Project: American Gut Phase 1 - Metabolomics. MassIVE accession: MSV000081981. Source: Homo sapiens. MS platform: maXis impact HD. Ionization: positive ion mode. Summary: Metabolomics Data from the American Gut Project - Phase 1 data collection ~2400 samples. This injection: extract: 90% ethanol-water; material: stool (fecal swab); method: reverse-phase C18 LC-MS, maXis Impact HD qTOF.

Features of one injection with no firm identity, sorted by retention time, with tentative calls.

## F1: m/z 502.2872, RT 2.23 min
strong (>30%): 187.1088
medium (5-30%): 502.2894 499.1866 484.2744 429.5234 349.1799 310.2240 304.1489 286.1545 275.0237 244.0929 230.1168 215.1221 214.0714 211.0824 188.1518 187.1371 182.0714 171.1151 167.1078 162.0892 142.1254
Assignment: Ion formula probably C22H40N5O8+. This scan alone may not settle the call.

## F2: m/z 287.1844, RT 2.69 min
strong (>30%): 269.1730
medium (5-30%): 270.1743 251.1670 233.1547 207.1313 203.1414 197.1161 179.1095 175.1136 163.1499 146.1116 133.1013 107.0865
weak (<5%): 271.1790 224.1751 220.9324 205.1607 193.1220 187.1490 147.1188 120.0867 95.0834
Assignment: Ion formula probably C15H27O5+. This ion alone may not settle the call.
Assigned peaks: 269.1730 C15H25O4+ loss of H2O; 203.1414 C14H19O+ loss of CH8O4; 197.1161 C11H17O3+ loss of C4H10O2

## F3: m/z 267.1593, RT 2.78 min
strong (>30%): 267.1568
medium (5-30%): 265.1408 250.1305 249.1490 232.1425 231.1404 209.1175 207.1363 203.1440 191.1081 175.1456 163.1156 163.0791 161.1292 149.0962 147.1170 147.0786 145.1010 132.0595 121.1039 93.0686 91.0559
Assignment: Likely formula C15H22O4 ([M+H]+, ion C15H23O4+).

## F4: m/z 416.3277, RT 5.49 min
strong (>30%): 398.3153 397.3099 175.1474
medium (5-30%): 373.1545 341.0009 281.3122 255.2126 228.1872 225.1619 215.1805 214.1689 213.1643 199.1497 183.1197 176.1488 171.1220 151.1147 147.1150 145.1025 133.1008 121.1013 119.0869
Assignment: Ranked ion formulas (unconfirmed): C25H42N3O2+ (score 0.63, explains 47%); C23H47NO3P+ (score 0.11, explains 53%). The first would be C25H41N3O2 as [M+H]+. Under C25H42N3O2+: fragments: 213.1643 C16H21+, 175.1474 C13H19+, 121.1013 C9H13+.
